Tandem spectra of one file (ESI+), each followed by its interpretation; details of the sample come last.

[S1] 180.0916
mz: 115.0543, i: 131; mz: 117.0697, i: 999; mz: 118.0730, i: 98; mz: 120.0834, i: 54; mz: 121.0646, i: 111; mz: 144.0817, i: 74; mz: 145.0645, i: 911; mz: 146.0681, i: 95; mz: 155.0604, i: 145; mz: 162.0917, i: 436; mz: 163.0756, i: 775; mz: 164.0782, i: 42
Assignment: By mass alone: 117.0697 C9H9+, 115.0543 C9H7+. No formula scored well. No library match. It comes off at 32 s.

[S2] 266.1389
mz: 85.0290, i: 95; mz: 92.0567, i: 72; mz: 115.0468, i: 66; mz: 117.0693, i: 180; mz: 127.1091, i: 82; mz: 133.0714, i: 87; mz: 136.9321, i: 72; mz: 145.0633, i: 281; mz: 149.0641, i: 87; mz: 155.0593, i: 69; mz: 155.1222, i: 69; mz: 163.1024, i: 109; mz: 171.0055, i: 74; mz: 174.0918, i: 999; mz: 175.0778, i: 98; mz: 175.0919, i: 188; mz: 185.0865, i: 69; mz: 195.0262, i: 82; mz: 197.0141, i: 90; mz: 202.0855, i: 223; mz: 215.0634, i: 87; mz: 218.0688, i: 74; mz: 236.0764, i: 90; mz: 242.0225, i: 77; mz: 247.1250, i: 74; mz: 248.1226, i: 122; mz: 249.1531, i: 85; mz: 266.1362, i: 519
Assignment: By mass alone: 117.0693 C9H9+, 85.0290 C4H5O2+. Formula candidates: C14H20NO4+, score 0.13. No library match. It comes off at 121 s.

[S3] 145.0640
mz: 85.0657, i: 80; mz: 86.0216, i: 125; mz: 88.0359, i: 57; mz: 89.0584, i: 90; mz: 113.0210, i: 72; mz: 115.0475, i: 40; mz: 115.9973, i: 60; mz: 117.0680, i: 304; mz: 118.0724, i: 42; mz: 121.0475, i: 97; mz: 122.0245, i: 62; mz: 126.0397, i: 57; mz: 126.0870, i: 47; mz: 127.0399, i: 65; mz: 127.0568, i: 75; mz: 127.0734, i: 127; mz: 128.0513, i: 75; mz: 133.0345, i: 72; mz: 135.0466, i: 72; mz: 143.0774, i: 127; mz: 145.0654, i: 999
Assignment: The ion is C10H9O+. This scan alone may not settle the call. It comes off at 34 s.

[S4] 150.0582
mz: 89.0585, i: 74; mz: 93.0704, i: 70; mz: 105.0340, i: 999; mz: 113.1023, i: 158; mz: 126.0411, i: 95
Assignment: Ion formula probably C5H12NO2S+. It comes off at 80 s.

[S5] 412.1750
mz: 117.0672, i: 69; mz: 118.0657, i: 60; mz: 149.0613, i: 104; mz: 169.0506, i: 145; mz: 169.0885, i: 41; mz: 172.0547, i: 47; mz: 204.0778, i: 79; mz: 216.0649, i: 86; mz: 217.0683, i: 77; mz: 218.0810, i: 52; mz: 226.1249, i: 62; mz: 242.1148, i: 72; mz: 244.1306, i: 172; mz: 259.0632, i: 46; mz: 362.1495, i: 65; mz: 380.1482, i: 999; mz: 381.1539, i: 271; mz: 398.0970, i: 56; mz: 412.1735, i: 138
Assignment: Losses from the precursor: CH4O to 380.1482. Assigned ions: 380.1482 C22H22NO5+, 218.0810 C12H12NO3+, 216.0649 C12H10NO3+, 118.0657 C8H8N+. Ion formula probably C23H26NO6+. It comes off at 204 s.

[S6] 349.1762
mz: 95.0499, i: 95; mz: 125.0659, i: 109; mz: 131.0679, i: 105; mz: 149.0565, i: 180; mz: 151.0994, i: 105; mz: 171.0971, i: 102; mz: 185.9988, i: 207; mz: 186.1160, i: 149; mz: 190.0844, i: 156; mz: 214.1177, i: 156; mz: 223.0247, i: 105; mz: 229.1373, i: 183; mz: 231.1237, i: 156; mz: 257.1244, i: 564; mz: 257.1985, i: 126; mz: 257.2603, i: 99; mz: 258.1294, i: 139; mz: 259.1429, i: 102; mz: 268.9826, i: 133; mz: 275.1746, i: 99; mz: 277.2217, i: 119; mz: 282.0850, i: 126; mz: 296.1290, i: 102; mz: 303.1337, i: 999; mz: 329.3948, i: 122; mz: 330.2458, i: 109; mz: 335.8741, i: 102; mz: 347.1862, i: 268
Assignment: Losses from the precursor: C2H6O to 303.1337. By mass alone: 95.0499 C6H7O+. No formula scored well. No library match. It comes off at 210 s.

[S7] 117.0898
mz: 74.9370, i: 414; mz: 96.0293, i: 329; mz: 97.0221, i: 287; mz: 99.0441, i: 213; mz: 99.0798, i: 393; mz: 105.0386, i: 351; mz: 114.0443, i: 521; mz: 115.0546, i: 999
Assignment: Losses from the precursor: H2O to 99.0798. No formula scored well. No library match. It comes off at 38 s.

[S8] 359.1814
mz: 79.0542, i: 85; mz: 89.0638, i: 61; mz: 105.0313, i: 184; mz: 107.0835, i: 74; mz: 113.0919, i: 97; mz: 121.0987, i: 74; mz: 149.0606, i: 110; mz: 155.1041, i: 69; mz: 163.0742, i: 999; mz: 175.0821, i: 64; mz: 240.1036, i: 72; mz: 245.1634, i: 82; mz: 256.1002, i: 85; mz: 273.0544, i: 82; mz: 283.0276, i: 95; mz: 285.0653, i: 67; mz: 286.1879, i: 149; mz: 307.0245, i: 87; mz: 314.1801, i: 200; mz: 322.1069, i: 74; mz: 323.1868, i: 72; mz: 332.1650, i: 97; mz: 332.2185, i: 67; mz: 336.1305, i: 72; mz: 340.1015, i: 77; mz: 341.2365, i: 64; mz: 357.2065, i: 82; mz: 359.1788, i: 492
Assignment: By mass alone: 79.0542 C6H7+. No formula scored well. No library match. It comes off at 271 s.

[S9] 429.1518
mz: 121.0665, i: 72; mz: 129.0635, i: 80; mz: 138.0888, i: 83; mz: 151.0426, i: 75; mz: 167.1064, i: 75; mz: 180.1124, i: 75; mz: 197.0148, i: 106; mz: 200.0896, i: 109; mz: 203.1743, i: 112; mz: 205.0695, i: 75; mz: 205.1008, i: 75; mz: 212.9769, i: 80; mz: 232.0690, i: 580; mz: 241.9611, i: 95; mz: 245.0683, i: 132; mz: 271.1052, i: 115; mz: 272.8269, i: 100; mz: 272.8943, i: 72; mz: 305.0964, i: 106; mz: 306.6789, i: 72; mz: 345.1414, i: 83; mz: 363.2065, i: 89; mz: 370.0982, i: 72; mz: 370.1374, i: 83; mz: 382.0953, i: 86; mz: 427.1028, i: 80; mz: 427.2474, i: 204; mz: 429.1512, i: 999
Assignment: Ion formula probably C21H26NaO8+. This scan alone may not settle the call. It comes off at 181 s.

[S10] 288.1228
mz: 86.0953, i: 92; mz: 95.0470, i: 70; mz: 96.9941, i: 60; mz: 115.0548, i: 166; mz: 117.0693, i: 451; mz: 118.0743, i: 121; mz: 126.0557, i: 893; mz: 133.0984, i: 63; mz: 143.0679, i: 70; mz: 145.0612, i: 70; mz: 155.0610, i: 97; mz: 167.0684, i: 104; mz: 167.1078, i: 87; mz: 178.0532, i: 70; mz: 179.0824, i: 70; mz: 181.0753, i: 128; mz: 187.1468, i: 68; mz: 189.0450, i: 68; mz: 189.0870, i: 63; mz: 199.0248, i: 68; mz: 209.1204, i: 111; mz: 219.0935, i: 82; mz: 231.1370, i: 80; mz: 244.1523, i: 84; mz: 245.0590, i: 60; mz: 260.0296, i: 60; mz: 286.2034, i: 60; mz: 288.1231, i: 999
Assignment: Likely formula C16H17NO4 ([M+H]+, ion C16H18NO4+). It comes off at 143 s.
Structure candidates for C16H17NO4 [M+H]+, most likely first: 4-(3,4-dimethyl-2,5-dioxopyrrol-1-yl)-4-phenylbutanoic acid, CC1=C(C)C(=O)N(C(CCC(=O)O)c2ccccc2)C1=O, p=0.14 | none of these, p=0.86

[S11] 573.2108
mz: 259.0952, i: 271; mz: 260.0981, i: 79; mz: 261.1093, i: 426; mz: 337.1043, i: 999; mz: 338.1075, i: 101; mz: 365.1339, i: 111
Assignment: Formula candidates: C25H37N2O11S+, score 0.21. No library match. It comes off at 248 s.

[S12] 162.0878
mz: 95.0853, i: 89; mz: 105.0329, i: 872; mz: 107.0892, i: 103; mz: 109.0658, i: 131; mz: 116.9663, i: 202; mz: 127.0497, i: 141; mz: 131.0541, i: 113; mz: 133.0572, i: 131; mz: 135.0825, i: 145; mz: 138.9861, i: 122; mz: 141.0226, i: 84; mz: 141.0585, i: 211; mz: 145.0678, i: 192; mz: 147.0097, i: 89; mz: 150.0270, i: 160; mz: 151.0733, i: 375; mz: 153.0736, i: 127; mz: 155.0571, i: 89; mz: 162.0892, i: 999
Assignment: Losses from the precursor: H2O + NH3 to 127.0497. By mass alone: 95.0853 C7H11+. No formula scored well. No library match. It comes off at 143 s.

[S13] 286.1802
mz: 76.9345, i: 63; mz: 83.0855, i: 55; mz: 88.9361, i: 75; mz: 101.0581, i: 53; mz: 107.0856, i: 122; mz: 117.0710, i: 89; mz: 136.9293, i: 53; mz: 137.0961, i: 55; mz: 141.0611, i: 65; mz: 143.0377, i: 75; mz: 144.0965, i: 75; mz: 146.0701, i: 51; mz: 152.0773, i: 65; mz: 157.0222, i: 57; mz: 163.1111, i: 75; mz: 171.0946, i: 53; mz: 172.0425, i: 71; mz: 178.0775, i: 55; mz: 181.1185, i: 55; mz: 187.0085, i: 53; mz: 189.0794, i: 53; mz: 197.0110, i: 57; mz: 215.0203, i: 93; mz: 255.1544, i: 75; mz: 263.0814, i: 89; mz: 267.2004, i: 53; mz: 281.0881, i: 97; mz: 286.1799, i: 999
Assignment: Assigned ions: 163.1111 C11H15O+, 107.0856 C8H11+. Ion formula probably C18H24NO2+. It comes off at 194 s.

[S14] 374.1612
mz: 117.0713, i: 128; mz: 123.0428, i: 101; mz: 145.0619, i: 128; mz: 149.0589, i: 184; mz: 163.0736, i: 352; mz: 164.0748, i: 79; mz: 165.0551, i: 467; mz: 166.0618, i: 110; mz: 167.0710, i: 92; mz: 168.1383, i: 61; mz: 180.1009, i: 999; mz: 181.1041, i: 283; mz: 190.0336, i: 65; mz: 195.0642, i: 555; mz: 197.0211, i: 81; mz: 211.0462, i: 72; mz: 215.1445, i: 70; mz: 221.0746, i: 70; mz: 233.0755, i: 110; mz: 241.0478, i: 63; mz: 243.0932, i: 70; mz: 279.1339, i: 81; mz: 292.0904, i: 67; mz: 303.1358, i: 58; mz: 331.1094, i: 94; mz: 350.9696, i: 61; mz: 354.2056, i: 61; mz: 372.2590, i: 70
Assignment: By mass alone: 168.1383 C10H18NO+, 167.0710 C9H11O3+. No formula scored well. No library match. It comes off at 144 s.

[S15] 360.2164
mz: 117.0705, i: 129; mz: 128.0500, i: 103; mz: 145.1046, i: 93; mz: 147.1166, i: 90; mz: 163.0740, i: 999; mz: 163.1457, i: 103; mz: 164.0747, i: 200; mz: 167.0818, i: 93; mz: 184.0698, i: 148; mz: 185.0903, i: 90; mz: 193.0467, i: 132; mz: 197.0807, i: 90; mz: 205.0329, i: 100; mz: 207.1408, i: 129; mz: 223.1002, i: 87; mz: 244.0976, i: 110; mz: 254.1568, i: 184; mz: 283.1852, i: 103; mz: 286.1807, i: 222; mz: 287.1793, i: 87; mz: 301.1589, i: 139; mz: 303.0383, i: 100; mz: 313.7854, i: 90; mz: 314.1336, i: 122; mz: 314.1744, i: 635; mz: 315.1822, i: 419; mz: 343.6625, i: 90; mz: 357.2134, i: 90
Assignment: Losses from the precursor: C2H6O to 314.1744. Peaks explained: 314.1744 C19H24NO3+, 286.1807 C18H24NO2+, 117.0705 C9H9+. Ion formula probably C21H30NO4+. It comes off at 270 s.

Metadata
Source: Homo sapiens
Instrument: maXis
Study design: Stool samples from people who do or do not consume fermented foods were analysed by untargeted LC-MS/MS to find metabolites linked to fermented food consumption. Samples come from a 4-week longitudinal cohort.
Material: feces
Data set: Danone fermentation study
